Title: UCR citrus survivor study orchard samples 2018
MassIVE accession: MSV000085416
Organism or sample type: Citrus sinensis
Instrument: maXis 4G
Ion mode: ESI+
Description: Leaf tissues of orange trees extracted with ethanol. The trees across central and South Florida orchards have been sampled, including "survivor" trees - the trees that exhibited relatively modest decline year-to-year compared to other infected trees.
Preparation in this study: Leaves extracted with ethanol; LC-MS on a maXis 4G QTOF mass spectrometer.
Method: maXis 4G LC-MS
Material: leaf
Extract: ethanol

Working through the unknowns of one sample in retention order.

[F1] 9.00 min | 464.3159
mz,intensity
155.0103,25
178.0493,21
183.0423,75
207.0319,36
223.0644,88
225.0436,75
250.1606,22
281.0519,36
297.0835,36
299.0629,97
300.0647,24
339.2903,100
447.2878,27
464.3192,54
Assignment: Losses from the precursor: NH3 to 447.2878. No confident formula. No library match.

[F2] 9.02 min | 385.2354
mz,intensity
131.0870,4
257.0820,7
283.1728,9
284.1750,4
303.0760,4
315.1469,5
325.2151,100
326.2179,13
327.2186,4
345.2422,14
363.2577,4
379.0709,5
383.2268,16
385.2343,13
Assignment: C22H34NaO4+; most likely C22H34O4 as [M+Na]+. No structure assigned.
Peak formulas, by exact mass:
345.2422 = C22H33O3+ (loss of HNaO)
385.2343 = C22H34NaO4+ precursor
Possible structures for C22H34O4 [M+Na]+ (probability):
Rotundifuran, CC(=O)OC1CC(C)C(O)(CCc2ccoc2)C2(C)CCCC(C)(C)C12 0.10
something else 0.90

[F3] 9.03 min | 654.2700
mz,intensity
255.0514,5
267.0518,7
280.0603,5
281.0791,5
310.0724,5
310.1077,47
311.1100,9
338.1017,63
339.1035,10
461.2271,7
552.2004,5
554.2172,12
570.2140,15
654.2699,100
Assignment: Candidate ion formulas, none certain: C26H44N3O16+ 0.12. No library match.

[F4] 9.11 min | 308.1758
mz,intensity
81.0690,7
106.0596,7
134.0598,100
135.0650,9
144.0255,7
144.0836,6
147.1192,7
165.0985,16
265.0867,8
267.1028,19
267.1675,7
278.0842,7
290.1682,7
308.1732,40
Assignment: C19H22N3O+; most likely C19H21N3O as [M+H]+. No structure assigned.
Peak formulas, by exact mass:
81.0690 = C6H9+
134.0598 = C8H8NO+ (loss of C11H14N2)
308.1732 = C19H22N3O+ precursor
Possible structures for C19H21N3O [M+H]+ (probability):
Evodiamide, CNc1ccccc1C(=O)N(C)CCc1c[nH]c2ccccc12 0.14
something else 0.86

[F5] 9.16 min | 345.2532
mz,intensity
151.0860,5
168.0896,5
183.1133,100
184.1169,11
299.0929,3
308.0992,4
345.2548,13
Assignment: Candidate ion formulas, none certain: C21H33N2O2+ 0.72. Top candidate: [M+H]+ of C21H32N2O2. Assuming C21H33N2O2+: peaks explained: 183.1133 C9H15N2O2+, 151.0860 C8H11N2O+. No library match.

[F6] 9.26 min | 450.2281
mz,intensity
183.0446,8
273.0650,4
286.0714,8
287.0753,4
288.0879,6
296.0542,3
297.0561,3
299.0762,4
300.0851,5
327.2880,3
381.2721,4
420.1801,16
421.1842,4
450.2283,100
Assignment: Candidate ion formulas, none certain: C27H32NO5+ 0.42. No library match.

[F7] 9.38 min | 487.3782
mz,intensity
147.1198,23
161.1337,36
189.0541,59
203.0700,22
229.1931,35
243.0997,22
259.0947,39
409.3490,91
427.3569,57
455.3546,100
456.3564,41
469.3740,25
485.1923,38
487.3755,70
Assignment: Best ion formula, uncertain: C31H51O4+.

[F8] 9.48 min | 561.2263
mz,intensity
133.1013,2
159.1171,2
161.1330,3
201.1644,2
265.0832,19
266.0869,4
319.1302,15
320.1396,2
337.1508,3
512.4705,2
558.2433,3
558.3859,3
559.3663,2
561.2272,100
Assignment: Low-mass fragments fit 161.1330 C12H17+, 159.1171 C12H15+, 133.1013 C10H13+. No confident formula. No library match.

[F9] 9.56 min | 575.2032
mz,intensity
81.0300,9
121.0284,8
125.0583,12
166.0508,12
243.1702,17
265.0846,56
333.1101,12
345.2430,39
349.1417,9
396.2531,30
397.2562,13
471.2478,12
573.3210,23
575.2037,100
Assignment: No confident formula. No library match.

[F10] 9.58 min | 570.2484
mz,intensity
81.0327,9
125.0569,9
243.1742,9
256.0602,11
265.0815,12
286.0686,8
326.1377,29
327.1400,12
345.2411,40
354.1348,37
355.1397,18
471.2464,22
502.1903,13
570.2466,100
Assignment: Candidate ion formulas, none certain: C26H40N3O9S+ 0.09. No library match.

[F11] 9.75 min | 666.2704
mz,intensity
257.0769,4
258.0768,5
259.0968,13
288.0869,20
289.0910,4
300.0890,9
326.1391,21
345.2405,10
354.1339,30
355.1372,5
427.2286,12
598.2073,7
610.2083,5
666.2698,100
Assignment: Losses from the precursor: C4H8 to 610.2083, C5H8 to 598.2073. No confident formula. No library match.

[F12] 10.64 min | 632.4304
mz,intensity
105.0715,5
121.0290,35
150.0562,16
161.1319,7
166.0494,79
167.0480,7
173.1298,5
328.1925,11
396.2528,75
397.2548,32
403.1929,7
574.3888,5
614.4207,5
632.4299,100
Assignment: Low-mass fragments fit 161.1319 C12H17+. No confident formula. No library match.

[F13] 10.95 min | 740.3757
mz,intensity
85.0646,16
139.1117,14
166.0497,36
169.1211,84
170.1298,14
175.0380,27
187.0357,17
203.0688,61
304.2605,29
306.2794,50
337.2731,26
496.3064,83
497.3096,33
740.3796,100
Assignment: Low-mass fragments fit 139.1117 C9H15O+. No confident formula. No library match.

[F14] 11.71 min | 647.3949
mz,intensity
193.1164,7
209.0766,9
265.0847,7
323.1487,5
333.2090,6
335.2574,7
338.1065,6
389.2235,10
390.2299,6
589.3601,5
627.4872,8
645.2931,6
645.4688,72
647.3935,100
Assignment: No confident formula. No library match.

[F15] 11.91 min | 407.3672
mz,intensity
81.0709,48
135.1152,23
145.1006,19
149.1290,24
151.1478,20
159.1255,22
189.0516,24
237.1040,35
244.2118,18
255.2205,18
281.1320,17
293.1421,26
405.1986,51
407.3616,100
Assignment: Low-mass fragments fit 151.1478 C11H19+, 145.1006 C11H13+. No confident formula. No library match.
